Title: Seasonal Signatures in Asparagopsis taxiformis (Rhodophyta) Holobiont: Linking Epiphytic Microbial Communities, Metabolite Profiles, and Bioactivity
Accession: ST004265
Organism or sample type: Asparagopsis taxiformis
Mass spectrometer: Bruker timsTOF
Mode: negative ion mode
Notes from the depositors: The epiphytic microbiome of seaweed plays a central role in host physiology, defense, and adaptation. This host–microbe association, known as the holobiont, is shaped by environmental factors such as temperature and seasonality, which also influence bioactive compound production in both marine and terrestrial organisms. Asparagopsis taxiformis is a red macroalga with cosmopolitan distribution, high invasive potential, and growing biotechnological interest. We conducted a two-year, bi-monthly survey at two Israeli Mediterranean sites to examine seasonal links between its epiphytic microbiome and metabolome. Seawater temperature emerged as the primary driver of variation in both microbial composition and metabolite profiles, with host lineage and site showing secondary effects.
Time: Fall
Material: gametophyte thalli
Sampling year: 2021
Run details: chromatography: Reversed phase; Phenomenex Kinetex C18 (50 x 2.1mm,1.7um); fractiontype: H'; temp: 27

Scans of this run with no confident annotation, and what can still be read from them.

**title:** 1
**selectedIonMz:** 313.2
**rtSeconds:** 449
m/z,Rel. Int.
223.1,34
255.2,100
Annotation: Ion C18H33O4-, likely [M-H]- of C18H34O4; structure open. A better scan would help confirm this.
Structure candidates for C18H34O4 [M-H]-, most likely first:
  0.16 2-hexadecanoyloxyacetic acid, CCCCCCCCCCCCCCCC(=O)OCC(=O)O
  0.84 none of these

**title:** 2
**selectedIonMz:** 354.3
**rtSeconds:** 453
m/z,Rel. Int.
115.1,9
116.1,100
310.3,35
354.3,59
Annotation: [M-H]- of C21H41NO3; a weak lead is N-Palmitoyl valine, CCCCCCCCCCCCCCCC(=O)NC(C(=O)O)C(C)C or something close to it. Likely class: Carboxylic acids and derivatives. A better scan would help confirm this.
Structure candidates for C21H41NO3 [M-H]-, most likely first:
  0.59 N-Palmitoyl valine, CCCCCCCCCCCCCCCC(=O)NC(C(=O)O)C(C)C
  0.05 2-(hexadecanoylamino)pentanoic acid, CCCCCCCCCCCCCCCC(=O)NC(CCC)C(=O)O
  0.36 none of these

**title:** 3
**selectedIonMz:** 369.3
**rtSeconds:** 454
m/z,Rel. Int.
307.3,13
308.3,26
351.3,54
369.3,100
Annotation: Ion C22H41O4-, likely [M-H]- of C22H42O4; structure open. A better scan would help confirm this.
Structure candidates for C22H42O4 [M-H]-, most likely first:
  0.39 Docosanedioate, O=C(O)CCCCCCCCCCCCCCCCCCCCC(=O)O
  0.04 3,3,16,16-tetramethyloctadecanedioic acid, CC(C)(CCCCCCCCCCCCC(C)(C)CC(=O)O)CC(=O)O
  0.03 3,12-dibutyltetradecanedioic acid, CCCCC(CCCCCCCCC(CCCC)CC(=O)O)CC(=O)O
  0.54 none of these

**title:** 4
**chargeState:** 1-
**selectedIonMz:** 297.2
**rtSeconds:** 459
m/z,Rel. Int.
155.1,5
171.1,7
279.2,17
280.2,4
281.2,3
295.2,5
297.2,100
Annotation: Composition C18H33O3-; not identified further. A better scan would help confirm this.

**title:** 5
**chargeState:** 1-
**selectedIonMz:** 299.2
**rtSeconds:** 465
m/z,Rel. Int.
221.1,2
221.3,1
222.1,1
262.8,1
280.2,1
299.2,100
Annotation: Ion formula probably C20H27O2-. A better scan would help confirm this.

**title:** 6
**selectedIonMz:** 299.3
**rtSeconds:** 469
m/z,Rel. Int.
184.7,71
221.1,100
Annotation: Composition C18H35O3-; not identified further. A better scan would help confirm this. The spectrum may be mixed.

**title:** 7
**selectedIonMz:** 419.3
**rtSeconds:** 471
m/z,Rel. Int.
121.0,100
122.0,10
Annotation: Composition C25H39O5-; not identified further. A better scan would help confirm this.
Structure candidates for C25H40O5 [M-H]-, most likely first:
  0.07 10-benzoyloxy-9-hydroxyoctadecanoic acid, CCCCCCCCC(OC(=O)c1ccccc1)C(O)CCCCCCCC(=O)O
  0.06 13-benzoyloxy-12-hydroxyoctadecanoic acid, CCCCCC(OC(=O)c1ccccc1)C(O)CCCCCCCCCCC(=O)O
  0.03 9-benzoyloxy-10-hydroxyoctadecanoic acid, CCCCCCCCC(O)C(CCCCCCCC(=O)O)OC(=O)c1ccccc1
  0.84 none of these

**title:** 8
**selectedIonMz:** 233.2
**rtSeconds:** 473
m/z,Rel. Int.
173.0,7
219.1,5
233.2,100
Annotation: Composition C15H21O2-; not identified further. A better scan would help confirm this.

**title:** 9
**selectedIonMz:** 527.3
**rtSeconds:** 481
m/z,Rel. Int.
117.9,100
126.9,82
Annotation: Ion formula probably C25H48ClO9-. Another ion of the same compound would help confirm this.

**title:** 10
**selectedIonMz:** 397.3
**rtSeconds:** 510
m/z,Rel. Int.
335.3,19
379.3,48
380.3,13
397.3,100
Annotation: Composition C24H45O4-; not identified further. Likely class: Fatty Acyls. A better scan would help confirm this.

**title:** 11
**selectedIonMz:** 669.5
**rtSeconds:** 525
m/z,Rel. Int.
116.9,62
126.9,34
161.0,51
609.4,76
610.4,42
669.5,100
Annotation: Ion formula probably C37H65O10-. A better scan would help confirm this.

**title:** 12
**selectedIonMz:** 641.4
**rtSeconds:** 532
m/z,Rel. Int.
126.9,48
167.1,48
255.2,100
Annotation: Composition C34H57O11-; not identified further. Another ion of the same compound would help confirm this.

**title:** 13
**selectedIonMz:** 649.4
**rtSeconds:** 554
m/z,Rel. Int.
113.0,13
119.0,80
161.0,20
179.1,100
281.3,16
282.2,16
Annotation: Composition C37H61O9-; not identified further. A better scan would help confirm this.

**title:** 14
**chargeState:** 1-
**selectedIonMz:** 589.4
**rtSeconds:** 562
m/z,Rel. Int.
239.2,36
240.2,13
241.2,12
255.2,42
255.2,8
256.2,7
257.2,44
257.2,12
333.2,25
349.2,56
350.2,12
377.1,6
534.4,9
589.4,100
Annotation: Ion formula probably C35H57O7-. Another ion of the same compound would help confirm this.

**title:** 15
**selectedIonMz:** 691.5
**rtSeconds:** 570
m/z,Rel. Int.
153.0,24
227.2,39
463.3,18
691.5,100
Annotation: Composition C36H68O10P-; not identified further. A better scan would help confirm this.

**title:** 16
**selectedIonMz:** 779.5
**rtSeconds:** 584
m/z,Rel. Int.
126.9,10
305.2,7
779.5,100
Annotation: Ion formula probably C40H75O12S-. A better scan would help confirm this.

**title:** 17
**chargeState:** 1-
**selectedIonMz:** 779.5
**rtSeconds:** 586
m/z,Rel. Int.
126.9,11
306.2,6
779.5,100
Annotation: Ion formula probably C40H75O12S-. A better scan would help confirm this.

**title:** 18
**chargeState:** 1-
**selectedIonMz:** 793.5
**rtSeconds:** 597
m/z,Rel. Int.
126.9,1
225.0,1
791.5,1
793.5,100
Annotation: Ion formula probably C41H77O12S-. A better scan would help confirm this.

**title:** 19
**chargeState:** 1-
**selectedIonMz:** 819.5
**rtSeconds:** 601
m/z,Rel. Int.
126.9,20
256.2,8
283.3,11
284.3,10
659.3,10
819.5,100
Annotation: Ion formula probably C43H79O12S-. A better scan would help confirm this.
